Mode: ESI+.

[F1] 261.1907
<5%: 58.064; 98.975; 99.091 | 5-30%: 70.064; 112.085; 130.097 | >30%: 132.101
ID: Ranked ion formulas (unconfirmed): C11H25N4O3+, score 0.41. By mass alone: 70.064 C4H8N+. Possible markers: 70.064 (proline immonium). Elutes at 245 s.

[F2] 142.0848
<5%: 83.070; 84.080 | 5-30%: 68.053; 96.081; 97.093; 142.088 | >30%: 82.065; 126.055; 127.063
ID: Ion C7H12NO2+, likely [M+H]+ of C7H11NO2; structure open. Elutes at 246 s.
Peak formulas, by exact mass: m/z 126.055 C6H8NO2+ (loss of CH4) | m/z 96.081 C6H10N+ (loss of CH2O2) | m/z 82.065 C5H8N+ (loss of C2H4O2)

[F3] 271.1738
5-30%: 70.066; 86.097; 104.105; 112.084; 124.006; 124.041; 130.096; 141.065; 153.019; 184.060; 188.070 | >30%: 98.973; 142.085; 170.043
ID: By mass alone: 104.105 C5H14NO+, 86.097 C5H12N+, 70.066 C4H8N+. Possible markers: 104.105 (choline). Elutes at 247 s.

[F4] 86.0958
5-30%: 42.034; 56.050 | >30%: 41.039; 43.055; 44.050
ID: Ion C5H12N+, likely [M+H]+ of C5H11N; structure open. Elutes at 247 s.
Structure candidates for C5H11N [M+H]+, most likely first: 5% 1-propylaziridine, CCCN1CC1 | 5% 3-methylbutan-1-imine, CC(C)CC=N | 4% pentan-2-imine, CCCC(C)=N | 86% not listed
Peak formulas, by exact mass: m/z 56.050 C3H6N+ (loss of C2H6) | m/z 44.050 C2H6N+ (loss of C3H6) | m/z 43.055 C3H7+ (loss of C2H5N) | m/z 42.034 C2H4N+ (loss of C3H8) | m/z 41.039 C3H5+ (loss of C2H7N)

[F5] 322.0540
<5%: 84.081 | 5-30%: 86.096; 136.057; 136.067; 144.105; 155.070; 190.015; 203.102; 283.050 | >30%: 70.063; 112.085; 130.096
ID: Precursor loses C5H8O4 to 190.015. By mass alone: 86.096 C5H12N+, 70.063 C4H8N+. Possible markers: 86.096 (leucine or isoleucine immonium), 70.063 (proline immonium). Elutes at 247 s.

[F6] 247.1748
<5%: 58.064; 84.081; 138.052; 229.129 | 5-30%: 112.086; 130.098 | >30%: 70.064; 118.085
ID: Ranked ion formulas (unconfirmed): C10H23N4O3+, score 0.34. By mass alone: 118.085 C5H12NO2+, 70.064 C4H8N+. Possible markers: 70.064 (proline immonium). Elutes at 248 s.

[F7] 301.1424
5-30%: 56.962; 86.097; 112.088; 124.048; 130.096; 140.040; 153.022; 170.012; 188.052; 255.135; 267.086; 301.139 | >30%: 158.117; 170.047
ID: Precursor loses CH2O2 to 255.135. By mass alone: 86.097 C5H12N+. Possible markers: 86.097 (leucine or isoleucine immonium). Elutes at 248 s.

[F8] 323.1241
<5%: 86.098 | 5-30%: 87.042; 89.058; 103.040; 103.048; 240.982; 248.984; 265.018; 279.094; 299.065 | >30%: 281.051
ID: Likely siloxane background ion. Elutes at 248 s.

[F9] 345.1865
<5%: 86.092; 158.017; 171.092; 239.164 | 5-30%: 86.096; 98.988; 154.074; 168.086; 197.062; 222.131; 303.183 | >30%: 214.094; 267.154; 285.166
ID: Precursor loses C2H4O2 to 285.166. By mass alone: 86.096 C5H12N+. Elutes at 248 s.

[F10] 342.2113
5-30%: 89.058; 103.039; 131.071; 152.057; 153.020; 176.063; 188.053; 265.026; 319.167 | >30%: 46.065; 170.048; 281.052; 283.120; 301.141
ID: By mass alone: 89.058 C4H9O2+, 46.065 C2H8N+. Possible markers: 89.058 (polyethylene glycol unit). Elutes at 249 s.

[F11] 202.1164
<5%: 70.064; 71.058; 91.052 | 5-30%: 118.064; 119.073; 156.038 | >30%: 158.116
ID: Ranked ion formulas (unconfirmed): C8H16N3O3+, score 0.27. Elutes at 249 s.

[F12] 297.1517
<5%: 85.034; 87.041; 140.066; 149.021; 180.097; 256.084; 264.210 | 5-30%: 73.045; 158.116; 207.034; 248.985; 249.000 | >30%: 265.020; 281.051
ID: Likely siloxane background ion. Elutes at 249 s.

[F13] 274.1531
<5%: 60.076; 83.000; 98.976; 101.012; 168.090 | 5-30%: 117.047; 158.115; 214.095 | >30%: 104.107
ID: Ranked ion formulas (unconfirmed): C15H20N3O2+, score 0.60. Top candidate: [M+H]+ of C15H19N3O2. Under C15H20N3O2+: fragments: 214.095 C12H12N3O+, 158.115 C8H16NO2+, 104.107 C5H14NO+. Elutes at 251 s.

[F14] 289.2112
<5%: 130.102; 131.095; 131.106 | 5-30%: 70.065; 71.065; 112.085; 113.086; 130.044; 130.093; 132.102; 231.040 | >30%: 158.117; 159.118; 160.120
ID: Ranked ion formulas (unconfirmed): C14H29N2O4+, score 0.24. By mass alone: 70.065 C4H8N+. Elutes at 251 s.

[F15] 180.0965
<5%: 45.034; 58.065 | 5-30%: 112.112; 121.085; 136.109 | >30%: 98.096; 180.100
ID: By mass alone: 121.085 C5H13O3+, 45.034 C2H5O+. Elutes at 251 s.

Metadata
Preparation in this study: UPLC-QTOF-MS of vinegar, positive mode.
Study design: Metabolites in vinegar were profiled by UPLC-QTOF-MS.
Run details: method: positive mode UPLC-QTOF; run type: pooled QC
Dataset: Analysis of metabolites in vinegar using UPLC-Qtof-MS
